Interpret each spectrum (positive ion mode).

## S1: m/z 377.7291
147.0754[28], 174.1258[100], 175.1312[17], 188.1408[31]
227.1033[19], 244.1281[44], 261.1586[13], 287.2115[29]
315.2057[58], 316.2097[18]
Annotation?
Small ions: 174.1258 C12H16N+, 147.0754 C5H11N2O3+. Retention 3.2 min.

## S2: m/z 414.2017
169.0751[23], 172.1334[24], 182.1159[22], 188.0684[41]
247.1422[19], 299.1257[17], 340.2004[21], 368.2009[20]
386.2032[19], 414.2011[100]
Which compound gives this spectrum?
Tentative composition C22H28N3O5+. Retention 3.3 min.

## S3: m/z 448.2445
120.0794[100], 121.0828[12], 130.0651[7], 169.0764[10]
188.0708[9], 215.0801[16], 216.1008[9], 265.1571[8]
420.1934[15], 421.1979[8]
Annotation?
Small ions: 120.0794 C8H10N+. Retention 3.3 min.

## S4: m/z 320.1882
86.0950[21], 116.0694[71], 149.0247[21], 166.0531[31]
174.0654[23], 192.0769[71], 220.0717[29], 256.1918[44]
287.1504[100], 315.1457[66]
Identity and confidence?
C15H30NO4S+; most likely C15H29NO4S as [M+H]+. No structure assigned. Some main peaks are unassigned, so the spectrum may be mixed. Retention 3.3 min.

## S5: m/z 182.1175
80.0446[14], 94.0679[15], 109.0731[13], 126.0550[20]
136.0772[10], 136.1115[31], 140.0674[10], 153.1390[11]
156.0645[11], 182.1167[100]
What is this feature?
Composition C10H16NO2+; not identified further. Retention 3.3 min.

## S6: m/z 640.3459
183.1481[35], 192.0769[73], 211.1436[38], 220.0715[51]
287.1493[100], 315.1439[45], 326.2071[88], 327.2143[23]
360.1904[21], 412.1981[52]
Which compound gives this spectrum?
C32H46N7O7+; most likely C32H45N7O7 as [M+H]+. No structure assigned. Likely class: Carboxylic acids and derivatives. Estimated probability 0.80. Retention 3.3 min.
Peaks: m/z 183.1481 C10H19N2O+; m/z 192.0769 C11H12O3+•; m/z 220.0715 C12H12O4+•; m/z 315.1439 C16H19N4O3+; m/z 326.2071 C17H24N7+; m/z 412.1981 C23H28N2O5+•

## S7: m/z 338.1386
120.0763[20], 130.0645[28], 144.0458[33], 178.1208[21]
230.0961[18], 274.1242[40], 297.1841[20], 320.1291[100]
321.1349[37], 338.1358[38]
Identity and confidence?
Tentative composition C20H20NO4+. Retention 3.3 min.

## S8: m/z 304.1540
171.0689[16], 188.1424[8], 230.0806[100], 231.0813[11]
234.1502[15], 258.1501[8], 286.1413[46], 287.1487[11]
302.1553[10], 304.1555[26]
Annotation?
C17H22NO4+; most likely C17H21NO4 as [M+H]+. No structure assigned. Estimated probability 0.81. Retention 3.3 min.
Peaks: m/z 188.1424 C13H18N+; m/z 230.0806 C13H12NO3+ (loss of C4H10O); m/z 286.1413 C17H20NO3+ (loss of H2O); m/z 287.1487 C17H21NO3+•; m/z 304.1555 precursor

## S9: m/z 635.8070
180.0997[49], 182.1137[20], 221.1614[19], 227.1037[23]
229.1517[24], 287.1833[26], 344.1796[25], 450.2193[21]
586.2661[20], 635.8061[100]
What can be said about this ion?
No annotation. Retention 3.4 min.

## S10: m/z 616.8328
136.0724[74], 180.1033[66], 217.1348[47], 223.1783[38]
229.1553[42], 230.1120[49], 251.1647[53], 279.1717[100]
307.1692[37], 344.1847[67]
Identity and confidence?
Unassigned. Retention 3.4 min.

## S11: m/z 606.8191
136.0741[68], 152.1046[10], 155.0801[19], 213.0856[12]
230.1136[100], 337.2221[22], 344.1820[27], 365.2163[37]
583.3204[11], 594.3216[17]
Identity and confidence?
Unknown. Retention 3.4 min.

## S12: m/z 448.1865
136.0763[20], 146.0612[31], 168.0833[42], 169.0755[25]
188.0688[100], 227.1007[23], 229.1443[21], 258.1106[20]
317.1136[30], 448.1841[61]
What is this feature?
Tentative composition C25H26N3O5+. A better scan would help confirm this. Estimated probability 0.78. Retention 3.4 min.
Peaks: m/z 169.0755 C11H9N2+; m/z 188.0688 C11H10NO2+; m/z 227.1007 C10H15N2O4+; m/z 229.1443 C15H19NO+•; m/z 258.1106 C15H16NO3+; m/z 448.1841 precursor

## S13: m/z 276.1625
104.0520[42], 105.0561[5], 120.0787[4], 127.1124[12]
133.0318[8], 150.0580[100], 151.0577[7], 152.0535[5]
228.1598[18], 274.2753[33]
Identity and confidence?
Likely Met-C8:0, CCCCCCCC(=O)NC(CCSC)C(=O)O (C13H25NO3S, [M+H]+). A better scan would help confirm this. Estimated probability 0.77. Retention 3.4 min.
Peaks: m/z 104.0520 C4H10NS+; m/z 150.0580 C5H12NO2S+
Structure candidates for C13H25NO3S [M+H]+, most likely first: 77% Met-C8:0, CCCCCCCC(=O)NC(CCSC)C(=O)O; 23% not listed

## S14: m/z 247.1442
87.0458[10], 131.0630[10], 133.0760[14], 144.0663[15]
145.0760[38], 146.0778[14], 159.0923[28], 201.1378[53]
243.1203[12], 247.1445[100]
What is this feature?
Losses from the precursor: CH2O2 to 201.1378. Retention 3.5 min.

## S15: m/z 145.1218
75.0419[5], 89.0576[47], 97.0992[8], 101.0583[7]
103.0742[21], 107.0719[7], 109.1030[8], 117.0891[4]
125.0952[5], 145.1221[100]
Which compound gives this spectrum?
Composition C8H17O2+; not identified further. A better scan would help confirm this. Retention 3.5 min.

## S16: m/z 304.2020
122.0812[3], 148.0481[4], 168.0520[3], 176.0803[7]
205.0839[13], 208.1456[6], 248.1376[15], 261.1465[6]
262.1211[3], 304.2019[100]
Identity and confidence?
Losses from the precursor: C4H8 to 248.1376. Candidate ion formulas, none certain: C17H26N3O2+ (score 0.18, explains 35%). Retention 3.5 min.

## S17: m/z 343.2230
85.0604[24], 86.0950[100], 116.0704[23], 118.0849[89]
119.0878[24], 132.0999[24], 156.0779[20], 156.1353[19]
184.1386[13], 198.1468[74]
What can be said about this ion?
Tentative composition C17H31N2O5+. A better scan would help confirm this. Estimated probability 0.85. Retention 3.5 min.
Peaks: m/z 86.0950 C5H12N+; m/z 116.0704 C5H10NO2+; m/z 118.0849 C5H12NO2+; m/z 198.1468 C11H20NO2+

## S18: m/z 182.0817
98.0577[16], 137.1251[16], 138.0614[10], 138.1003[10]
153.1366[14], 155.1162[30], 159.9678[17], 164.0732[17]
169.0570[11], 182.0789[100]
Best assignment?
Composition C9H12NO3+; not identified further. A better scan would help confirm this. Retention 3.5 min.

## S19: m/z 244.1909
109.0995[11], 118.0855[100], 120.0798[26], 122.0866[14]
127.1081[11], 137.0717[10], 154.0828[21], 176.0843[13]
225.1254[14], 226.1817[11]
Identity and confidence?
C13H26NO3+; most likely C13H25NO3 as [M+H]+. No structure assigned. Estimated probability 0.83. Retention 3.5 min.
Peaks: m/z 109.0995 C8H13+; m/z 118.0855 C5H12NO2+; m/z 120.0798 C8H10N+

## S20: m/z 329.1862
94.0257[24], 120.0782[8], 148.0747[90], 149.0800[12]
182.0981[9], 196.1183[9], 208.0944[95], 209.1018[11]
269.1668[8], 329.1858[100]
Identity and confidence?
Candidate ion formulas, none certain: C19H25N2O3+ (score 0.31, explains 38%). Retention 3.5 min.

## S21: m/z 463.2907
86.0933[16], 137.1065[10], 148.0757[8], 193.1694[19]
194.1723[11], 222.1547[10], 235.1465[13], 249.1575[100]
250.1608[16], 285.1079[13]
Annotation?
Tentative composition C24H39N4O5+. Estimated probability 0.59. Retention 3.6 min.
Peaks: m/z 137.1065 C8H13N2+; m/z 193.1694 C12H21N2+; m/z 235.1465 C18H19+; m/z 249.1575 C14H21N2O2+

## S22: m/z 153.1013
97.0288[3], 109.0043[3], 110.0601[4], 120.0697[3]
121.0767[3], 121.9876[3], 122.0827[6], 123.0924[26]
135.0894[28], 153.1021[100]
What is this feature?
Tentative composition C8H13N2O+. A better scan would help confirm this. Retention 3.6 min.

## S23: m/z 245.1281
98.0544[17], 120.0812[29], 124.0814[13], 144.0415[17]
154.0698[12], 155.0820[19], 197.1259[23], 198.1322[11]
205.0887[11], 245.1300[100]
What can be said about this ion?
Not annotated. Retention 3.6 min.

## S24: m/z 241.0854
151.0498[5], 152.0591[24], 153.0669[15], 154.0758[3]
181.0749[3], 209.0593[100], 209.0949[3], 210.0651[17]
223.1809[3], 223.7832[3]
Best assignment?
Composition C15H13O3+; not identified further. A better scan would help confirm this. Retention 3.6 min.

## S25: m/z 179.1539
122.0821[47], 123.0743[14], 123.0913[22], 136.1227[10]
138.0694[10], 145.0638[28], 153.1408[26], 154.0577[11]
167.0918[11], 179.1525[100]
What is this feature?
Tentative composition C11H19N2+. A better scan would help confirm this. Retention 3.6 min.

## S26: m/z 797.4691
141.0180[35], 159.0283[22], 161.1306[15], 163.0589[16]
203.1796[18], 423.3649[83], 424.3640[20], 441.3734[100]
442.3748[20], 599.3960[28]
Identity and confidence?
Composition C42H69O14+; not identified further. A better scan would help confirm this. Retention 3.7 min.

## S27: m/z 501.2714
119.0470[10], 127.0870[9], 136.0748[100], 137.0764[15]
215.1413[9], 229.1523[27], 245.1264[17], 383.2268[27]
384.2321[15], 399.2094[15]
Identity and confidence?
Small ions: 136.0748 C8H10NO+. Retention 3.7 min.

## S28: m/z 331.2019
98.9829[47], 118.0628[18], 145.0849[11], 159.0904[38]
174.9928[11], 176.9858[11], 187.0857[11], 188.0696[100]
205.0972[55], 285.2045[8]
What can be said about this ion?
[M+H]+ of C19H26N2O3; a weak lead is Trp-C8:0, CCCCCCCC(=O)NC(Cc1c[nH]c2ccccc12)C(=O)O or something close to it. A better scan would help confirm this. Estimated probability 0.69. Retention 3.7 min.
Peaks: m/z 145.0849 C7H13O3+; m/z 159.0904 C10H11N2+; m/z 187.0857 C11H11N2O+; m/z 188.0696 C11H10NO2+
Structure candidates for C19H26N2O3 [M+H]+, most likely first: 28% Trp-C8:0, CCCCCCCC(=O)NC(Cc1c[nH]c2ccccc12)C(=O)O; 9% 3-(1H-indol-3-yl)-2-(2-propylpentanoylamino)propanoic acid, CCCC(CCC)C(=O)NC(Cc1c[nH]c2ccccc12)C(=O)O; 4% CCC(CC)C(C)C(=O)NC(Cc1c[nH]c2ccccc12)C(=O)O; 3% CCC(CC(=O)NC(Cc1c[nH]c2ccccc12)C(=O)O)C(C)C; 56% not listed

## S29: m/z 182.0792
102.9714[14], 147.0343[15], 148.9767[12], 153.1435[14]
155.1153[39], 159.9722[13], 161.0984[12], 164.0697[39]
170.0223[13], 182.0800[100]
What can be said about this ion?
No annotation. Retention 3.7 min.

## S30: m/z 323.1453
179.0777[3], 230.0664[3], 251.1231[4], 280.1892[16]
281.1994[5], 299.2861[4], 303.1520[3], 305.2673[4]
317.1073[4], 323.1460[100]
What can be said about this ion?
Unknown. Retention 3.7 min.

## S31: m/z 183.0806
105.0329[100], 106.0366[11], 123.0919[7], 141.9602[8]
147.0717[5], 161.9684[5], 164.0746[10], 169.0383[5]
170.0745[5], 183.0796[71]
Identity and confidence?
Tentatively Benzophenone, O=C(c1ccccc1)c1ccccc1 (C13H10O, [M+H]+). Estimated probability 0.58. Retention 3.8 min.
Peaks: m/z 105.0329 C7H5O+ (loss of C6H6); m/z 183.0796 precursor
Structure candidates for C13H10O [M+H]+, most likely first: 58% Benzophenone, O=C(c1ccccc1)c1ccccc1; 3% Atractylodin, CC=CC#CC#CC=Cc1ccco1; 39% not listed

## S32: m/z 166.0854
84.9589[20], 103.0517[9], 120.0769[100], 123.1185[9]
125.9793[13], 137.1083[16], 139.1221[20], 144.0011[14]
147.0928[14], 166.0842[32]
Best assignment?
Composition C9H12NO2+; not identified further. A better scan would help confirm this. Retention 3.8 min.

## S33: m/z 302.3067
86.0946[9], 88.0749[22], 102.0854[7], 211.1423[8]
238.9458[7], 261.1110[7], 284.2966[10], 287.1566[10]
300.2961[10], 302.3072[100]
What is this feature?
Small ions: 88.0749 C4H10NO+. Retention 3.9 min.

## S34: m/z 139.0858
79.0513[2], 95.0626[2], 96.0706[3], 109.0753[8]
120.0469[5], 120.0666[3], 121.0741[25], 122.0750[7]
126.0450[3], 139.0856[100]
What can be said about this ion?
Composition C7H11N2O+; not identified further. A better scan would help confirm this. Retention 4.0 min.

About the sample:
Species: Escherichia coli
Acquired on: maXis 4G
Preparation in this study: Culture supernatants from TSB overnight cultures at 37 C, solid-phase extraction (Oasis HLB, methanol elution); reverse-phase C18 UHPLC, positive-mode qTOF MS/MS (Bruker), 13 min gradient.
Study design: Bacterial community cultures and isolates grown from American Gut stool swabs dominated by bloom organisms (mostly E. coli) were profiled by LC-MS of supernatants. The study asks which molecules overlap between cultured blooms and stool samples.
Sample metadata: material: culture supernatant; medium: tryptic soy broth; extract: solid-phase extraction, methanol eluate
Project: AMG Bloom Attack
